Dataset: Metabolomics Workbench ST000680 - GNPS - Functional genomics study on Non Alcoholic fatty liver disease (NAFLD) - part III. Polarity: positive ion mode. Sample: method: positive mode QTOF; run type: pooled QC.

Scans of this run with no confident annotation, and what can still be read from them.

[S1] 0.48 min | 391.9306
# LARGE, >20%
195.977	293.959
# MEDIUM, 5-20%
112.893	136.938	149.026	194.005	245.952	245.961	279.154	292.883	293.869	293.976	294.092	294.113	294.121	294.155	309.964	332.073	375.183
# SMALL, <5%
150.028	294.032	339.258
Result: Reads as inorganic or metal-containing ion. This scan alone may not settle the call. (p = 0.65)

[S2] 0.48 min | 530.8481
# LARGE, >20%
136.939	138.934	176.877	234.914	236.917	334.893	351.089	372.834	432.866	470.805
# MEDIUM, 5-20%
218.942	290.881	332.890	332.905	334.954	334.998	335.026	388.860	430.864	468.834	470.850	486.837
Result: Reads as inorganic or metal-containing ion. (p = 0.80)

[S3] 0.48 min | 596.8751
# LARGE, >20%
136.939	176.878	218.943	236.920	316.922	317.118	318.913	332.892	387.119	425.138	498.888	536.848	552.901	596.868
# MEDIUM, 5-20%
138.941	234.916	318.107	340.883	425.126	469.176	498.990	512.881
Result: Reads as inorganic or metal-containing ion. (p = 0.65)

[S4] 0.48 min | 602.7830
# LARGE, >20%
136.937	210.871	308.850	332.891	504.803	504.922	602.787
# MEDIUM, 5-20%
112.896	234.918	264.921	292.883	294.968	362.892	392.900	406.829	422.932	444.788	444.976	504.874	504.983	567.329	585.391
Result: Reads as inorganic or metal-containing ion. (p = 0.65)

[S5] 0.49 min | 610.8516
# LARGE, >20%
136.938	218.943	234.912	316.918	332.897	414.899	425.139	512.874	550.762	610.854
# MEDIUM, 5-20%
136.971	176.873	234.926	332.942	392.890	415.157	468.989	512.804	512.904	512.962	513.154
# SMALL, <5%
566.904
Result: Reads as inorganic or metal-containing ion. (p = 0.80)

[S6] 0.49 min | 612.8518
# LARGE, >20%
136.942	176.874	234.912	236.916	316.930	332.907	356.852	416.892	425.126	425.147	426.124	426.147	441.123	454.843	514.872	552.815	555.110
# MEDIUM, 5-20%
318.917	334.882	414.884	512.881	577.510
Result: Reads as inorganic or metal-containing ion. (p = 0.65)

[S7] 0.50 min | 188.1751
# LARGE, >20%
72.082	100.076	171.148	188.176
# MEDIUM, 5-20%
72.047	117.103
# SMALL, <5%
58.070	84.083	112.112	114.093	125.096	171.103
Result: Likely N8-Acetylspermidine, CC(=O)NCCCCNCCCN (C9H21N3O, [M+H]+). This scan alone may not settle the call. (p = 0.87).
Structure candidates for C9H21N3O [M+H]+, most likely first: N8-Acetylspermidine, CC(=O)NCCCCNCCCN 87% | not listed 13%
Assigned peaks: 100.076 C5H10NO+ (*CCCNC(C)=O) | 112.112 C7H14N+ (loss of C2H8N2O) | 117.103 C5H13N2O+ (loss of C4H9N) | 171.148 C9H19N2O+ (loss of NH3) | 188.176 C9H22N3O+ (precursor)

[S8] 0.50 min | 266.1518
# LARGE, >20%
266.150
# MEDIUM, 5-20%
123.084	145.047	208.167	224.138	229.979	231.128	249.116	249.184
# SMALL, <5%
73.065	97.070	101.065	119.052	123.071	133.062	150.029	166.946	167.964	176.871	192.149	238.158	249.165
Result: Low-mass fragments fit 73.065 C4H9O+.

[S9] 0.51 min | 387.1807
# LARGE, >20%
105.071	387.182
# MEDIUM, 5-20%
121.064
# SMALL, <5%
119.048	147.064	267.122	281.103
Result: Ion C22H27O6+, likely [M+H]+ of C22H26O6; structure open. (p = 0.90).
Structure candidates for C22H26O6 [M+H]+, most likely first: Cc1ccc(C2OC3COC(c4ccc(C)cc4)OC3C(C(O)CO)O2)cc1 51% | Cc1ccc(C2OCC(C3OC(c4ccc(C)cc4)OC3C(O)CO)O2)cc1 5% | Cc1ccc(C2OCC(C(O)C(O)C3COC(c4ccc(C)cc4)O3)O2)cc1 4% | not listed 40%
Assigned peaks: 105.071 C8H9+ | 121.064 C8H9O+ | 267.122 C14H19O5+ (loss of C8H8O) | 281.103 C14H17O6+ (loss of C8H10) | 387.182 C22H27O6+ (precursor)

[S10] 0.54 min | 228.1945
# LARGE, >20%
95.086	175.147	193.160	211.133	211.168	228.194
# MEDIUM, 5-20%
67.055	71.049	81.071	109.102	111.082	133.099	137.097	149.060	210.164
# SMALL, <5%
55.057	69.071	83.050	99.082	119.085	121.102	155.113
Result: Neutral losses: NH3 to 211.168. Low-mass fragments fit 109.102 C8H13+, 95.086 C7H11+, 83.050 C5H7O+, 71.049 C4H7O+, 69.071 C5H9+, 67.055 C5H7+.

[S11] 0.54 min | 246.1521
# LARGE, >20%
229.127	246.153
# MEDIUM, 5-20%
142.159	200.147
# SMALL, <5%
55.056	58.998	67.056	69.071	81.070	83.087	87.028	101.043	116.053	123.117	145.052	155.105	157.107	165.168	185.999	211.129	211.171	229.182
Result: Tentatively 2-octyl-1,3-thiazolidine-4-carboxylic acid, CCCCCCCCC1NC(C(=O)O)CS1 (C12H23NO2S, [M+H]+). (p = 0.66).
Structure candidates for C12H23NO2S [M+H]+, most likely first: 2-octyl-1,3-thiazolidine-4-carboxylic acid, CCCCCCCCC1NC(C(=O)O)CS1 66% | not listed 34%
Assigned peaks: 81.070 C6H9+ (loss of C6H15NO2S) | 101.043 C5H9S+ (loss of C7H15NO2) | 116.053 C5H10NS+ (loss of C7H14O2) | 123.117 C9H15+ (loss of C3H9NO2S) | 142.159 C9H20N+ (loss of C3H4O2S) | 200.147 C11H22NS+ (loss of CH2O2) | 229.127 C12H21O2S+ (loss of NH3) | 246.153 C12H24NO2S+ (precursor)

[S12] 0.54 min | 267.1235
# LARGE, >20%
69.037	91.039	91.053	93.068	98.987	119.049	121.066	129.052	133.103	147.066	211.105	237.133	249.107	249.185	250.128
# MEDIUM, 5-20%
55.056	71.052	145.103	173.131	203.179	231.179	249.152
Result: Ion formula probably C14H19O5+. This scan alone may not settle the call.

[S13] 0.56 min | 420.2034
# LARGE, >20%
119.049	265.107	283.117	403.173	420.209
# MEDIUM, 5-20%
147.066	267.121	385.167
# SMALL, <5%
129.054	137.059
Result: Neutral losses: H2O + NH3 to 385.167. Formula candidates: C22H30NO7+ 0.51. Top candidate: [M+NH4]+ of C22H26O7. Under C22H30NO7+: assigned ions: 403.173 C22H27O7+, 385.167 C22H25O6+, 283.117 C14H19O6+, 267.121 C14H19O5+, 265.107 C14H17O5+, 147.066 C6H11O4+, 129.054 C6H9O3+, 119.049 C8H7O+.

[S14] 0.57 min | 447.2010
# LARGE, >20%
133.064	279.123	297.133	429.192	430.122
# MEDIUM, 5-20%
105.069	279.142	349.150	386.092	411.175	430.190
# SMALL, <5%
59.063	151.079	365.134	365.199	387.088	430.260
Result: Formula candidates: C23H26F3N4O2+ 0.24.

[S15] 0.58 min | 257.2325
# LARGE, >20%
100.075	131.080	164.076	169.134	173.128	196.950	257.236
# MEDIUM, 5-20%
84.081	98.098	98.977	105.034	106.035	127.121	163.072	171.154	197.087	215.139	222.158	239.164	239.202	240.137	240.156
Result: Low-mass fragments fit 169.134 C9H17N2O+, 84.081 C5H10N+. Often a marker: 84.081 (lysine or pipecolate immonium); isomers are possible.

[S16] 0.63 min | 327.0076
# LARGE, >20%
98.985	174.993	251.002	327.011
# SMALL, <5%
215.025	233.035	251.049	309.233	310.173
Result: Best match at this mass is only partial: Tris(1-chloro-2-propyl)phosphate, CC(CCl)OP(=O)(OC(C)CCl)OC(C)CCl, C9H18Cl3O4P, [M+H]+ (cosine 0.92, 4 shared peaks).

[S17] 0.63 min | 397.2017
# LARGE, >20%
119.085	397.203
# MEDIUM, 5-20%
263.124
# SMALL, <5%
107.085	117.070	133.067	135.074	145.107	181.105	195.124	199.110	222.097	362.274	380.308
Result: The ion is C24H29O5+. This scan alone may not settle the call. (p = 0.96).
Assigned peaks: 107.085 C8H11+ | 119.085 C9H11+ | 397.203 C24H29O5+ (precursor)

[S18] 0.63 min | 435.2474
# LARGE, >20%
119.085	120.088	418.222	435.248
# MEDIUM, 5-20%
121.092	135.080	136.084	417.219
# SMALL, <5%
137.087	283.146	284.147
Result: Low-mass fragments fit 135.080 C9H11O+, 119.085 C9H11+. Formula candidates: C21H36N2NaO6+ 0.41.

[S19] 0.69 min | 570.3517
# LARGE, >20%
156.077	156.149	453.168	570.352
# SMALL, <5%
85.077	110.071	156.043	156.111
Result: Low-mass fragments fit 156.149 C8H18N3+, 156.077 C6H10N3O2+.

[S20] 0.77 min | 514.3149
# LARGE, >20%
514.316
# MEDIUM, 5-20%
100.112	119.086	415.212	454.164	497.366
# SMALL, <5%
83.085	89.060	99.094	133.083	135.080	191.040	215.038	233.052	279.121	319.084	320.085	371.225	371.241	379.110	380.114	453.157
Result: Low-mass fragments fit 119.086 C9H11+, 100.112 C6H14N+, 89.060 C4H9O2+, 83.085 C6H11+.

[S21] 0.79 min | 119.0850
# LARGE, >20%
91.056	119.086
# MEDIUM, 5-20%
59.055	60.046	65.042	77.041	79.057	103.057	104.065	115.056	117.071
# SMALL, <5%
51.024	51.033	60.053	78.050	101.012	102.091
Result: Ion formula probably C9H11+. Possibly formed in the source.

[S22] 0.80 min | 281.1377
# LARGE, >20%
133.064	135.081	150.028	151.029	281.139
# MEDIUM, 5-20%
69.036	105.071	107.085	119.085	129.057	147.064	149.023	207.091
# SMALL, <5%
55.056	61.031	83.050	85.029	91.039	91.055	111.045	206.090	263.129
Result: Ion formula probably C15H21O5+. This scan alone may not settle the call. (p = 0.87).
Assigned peaks: 85.029 C4H5O2+ (loss of C11H16O3) | 91.055 C7H7+ (loss of C8H14O5) | 107.085 C8H11+ (loss of C7H10O5) | 119.085 C9H11+ (loss of C6H10O5) | 133.064 C9H9O+ (loss of C6H12O4) | 135.081 C9H11O+ (loss of C6H10O4) | 149.023 C8H5O3+ (loss of C7H16O2) | 281.139 C15H21O5+ (precursor)
